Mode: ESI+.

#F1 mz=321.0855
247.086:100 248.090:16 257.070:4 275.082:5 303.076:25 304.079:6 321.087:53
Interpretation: C18H13N2O4+; most likely C18H12N2O4 as [M+H]+. No structure assigned. (p = 0.73). tR 454 s.
Fragment ions: 247.086: C16H11N2O+ | 275.082: C17H11N2O2+ | 303.076: C18H11N2O3+ | 321.087: C18H13N2O4+ precursor

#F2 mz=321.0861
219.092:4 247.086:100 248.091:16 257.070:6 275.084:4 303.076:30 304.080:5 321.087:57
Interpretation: C18H13N2O4+; most likely C18H12N2O4 as [M+H]+. No structure assigned. (p = 0.73). tR 438 s.
Fragment ions: 247.086: C16H11N2O+ | 257.070: C17H9N2O+ | 303.076: C18H11N2O3+ | 321.087: C18H13N2O4+ precursor

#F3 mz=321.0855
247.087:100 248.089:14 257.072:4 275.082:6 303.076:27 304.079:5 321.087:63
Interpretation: C18H13N2O4+; most likely C18H12N2O4 as [M+H]+. No structure assigned. (p = 0.73). tR 437 s.
Fragment ions: 247.087: C16H11N2O+ | 257.072: C17H9N2O+ | 275.082: C17H11N2O2+ | 303.076: C18H11N2O3+ | 321.087: C18H13N2O4+ precursor

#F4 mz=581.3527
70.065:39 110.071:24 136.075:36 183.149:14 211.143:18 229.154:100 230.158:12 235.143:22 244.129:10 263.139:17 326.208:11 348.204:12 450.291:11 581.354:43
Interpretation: Fragments with one fitting formula: 110.071 C5H8N3+, 70.065 C4H8N+. Commonly read as 110.071 (histidine immonium), 70.065 (proline immonium), though other structures fit. No confident formula. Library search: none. tR 442 s.

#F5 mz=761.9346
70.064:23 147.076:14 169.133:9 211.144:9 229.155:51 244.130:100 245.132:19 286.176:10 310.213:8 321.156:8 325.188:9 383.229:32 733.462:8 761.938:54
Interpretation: Fragments with one fitting formula: 147.076 C5H11N2O3+, 70.064 C4H8N+. Commonly read as 70.064 (proline immonium), though other structures fit. No confident formula. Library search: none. tR 454 s.

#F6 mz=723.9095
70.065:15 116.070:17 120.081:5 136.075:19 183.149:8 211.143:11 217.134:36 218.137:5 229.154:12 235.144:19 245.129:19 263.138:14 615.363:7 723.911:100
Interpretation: Fragments with one fitting formula: 120.081 C8H10N+, 116.070 C5H10NO2+, 70.065 C4H8N+. Commonly read as 70.065 (proline immonium), though other structures fit. No confident formula. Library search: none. tR 452 s.

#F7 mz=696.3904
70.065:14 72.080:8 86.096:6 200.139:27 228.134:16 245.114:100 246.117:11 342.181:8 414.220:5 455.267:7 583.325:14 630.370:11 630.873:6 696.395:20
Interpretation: Best ion formula, uncertain: C32H54N7O10+. A better scan would help confirm this. (p = 0.72). tR 449 s.
Fragment ions: 70.065: C4H8N+ | 72.080: C4H10N+ | 86.096: C5H12N+ | 200.139: C9H18N3O2+ | 228.134: C10H18N3O3+ | 342.181: C19H24N3O3+ | 414.220: C14H32N5O9+ | 630.370: C29H52N5O10+ | 696.395: C32H54N7O10+ precursor

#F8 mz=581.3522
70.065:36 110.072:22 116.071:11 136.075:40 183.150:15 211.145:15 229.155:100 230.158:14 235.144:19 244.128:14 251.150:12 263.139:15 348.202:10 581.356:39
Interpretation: Fragments with one fitting formula: 116.071 C5H10NO2+, 70.065 C4H8N+. Commonly read as 70.065 (proline immonium), though other structures fit. No confident formula. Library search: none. tR 441 s.

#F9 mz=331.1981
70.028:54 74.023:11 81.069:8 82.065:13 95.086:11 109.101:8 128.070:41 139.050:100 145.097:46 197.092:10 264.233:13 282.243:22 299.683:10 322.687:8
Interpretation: Best ion formula, uncertain: C14H27N4O5+. The call may need more than this one scan. (p = 0.57). tR 475 s.
Candidates for C14H26N4O5 [M+H]+, with the chance of each: Ala-Gln-Leu, CC(C)CC(NC(=O)C(CCC(N)=O)NC(=O)C(C)N)C(=O)O (15%) | Ala-Gln-Ile, CCC(C)C(NC(=O)C(CCC(N)=O)NC(=O)C(C)N)C(=O)O (3%) | other (82%)
Fragment ions: 70.028: C3H4NO+ | 74.023: C2H4NO2+ | 81.069: C6H9+ | 82.065: C5H8N+ | 95.086: C7H11+ | 109.101: C8H13+ | 128.070: C6H10NO2+ | 139.050: C6H7N2O2+ | 145.097: C6H13N2O2+ | 197.092: C9H13N2O3+

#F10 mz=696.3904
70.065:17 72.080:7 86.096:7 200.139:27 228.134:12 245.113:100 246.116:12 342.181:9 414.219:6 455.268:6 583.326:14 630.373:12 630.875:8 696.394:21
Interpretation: C32H54N7O10+; most likely C32H53N7O10 as [M+H]+. No structure assigned. A better scan would help confirm this. (p = 0.72). tR 448 s.
Fragment ions: 70.065: C4H8N+ | 72.080: C4H10N+ | 86.096: C5H12N+ | 200.139: C9H18N3O2+ | 228.134: C10H18N3O3+ | 342.181: C19H24N3O3+ | 414.219: C14H32N5O9+ | 583.326: C30H43N6O6+ | 696.394: C32H54N7O10+ precursor

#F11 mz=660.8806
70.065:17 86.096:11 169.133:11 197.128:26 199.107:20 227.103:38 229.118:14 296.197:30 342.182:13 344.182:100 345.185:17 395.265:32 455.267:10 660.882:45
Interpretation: Fragments with one fitting formula: 86.096 C5H12N+, 70.065 C4H8N+. Commonly read as 70.065 (proline immonium), though other structures fit. No confident formula. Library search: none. tR 437 s.

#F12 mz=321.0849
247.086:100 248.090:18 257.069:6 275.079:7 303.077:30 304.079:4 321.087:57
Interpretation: C18H13N2O4+; most likely C18H12N2O4 as [M+H]+. No structure assigned. (p = 0.73). tR 452 s.
Fragment ions: 247.086: C16H11N2O+ | 257.069: C17H9N2O+ | 275.079: C17H11N2O2+ | 303.077: C18H11N2O3+ | 321.087: C18H13N2O4+ precursor

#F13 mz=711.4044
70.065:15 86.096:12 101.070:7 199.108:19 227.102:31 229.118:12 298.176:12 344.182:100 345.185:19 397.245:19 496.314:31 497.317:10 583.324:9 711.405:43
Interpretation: Fragments with one fitting formula: 101.070 C4H9N2O+, 86.096 C5H12N+, 70.065 C4H8N+. No confident formula. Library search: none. tR 437 s.

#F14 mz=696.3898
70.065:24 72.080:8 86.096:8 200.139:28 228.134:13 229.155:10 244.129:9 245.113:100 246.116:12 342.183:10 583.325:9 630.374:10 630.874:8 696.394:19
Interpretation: Fragments with one fitting formula: 86.096 C5H12N+, 72.080 C4H10N+, 70.065 C4H8N+. Commonly read as 70.065 (proline immonium), though other structures fit. No confident formula. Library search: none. tR 462 s.

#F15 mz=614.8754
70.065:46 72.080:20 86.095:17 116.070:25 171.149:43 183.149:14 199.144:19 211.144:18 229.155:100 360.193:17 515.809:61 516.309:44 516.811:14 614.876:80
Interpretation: Fragments with one fitting formula: 116.070 C5H10NO2+, 86.095 C5H12N+, 72.080 C4H10N+, 70.065 C4H8N+. Commonly read as 86.095 (leucine or isoleucine immonium), 70.065 (proline immonium), though other structures fit. No confident formula. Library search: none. tR 461 s.

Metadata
Organism: Burkholderia
MS platform: impact
Run details: extract: solid-phase extraction; time: 48 h; medium: LB; strain: Burkholderia cenocepacia C5424
Project: Burkholderia trimethoprim LB
Accession: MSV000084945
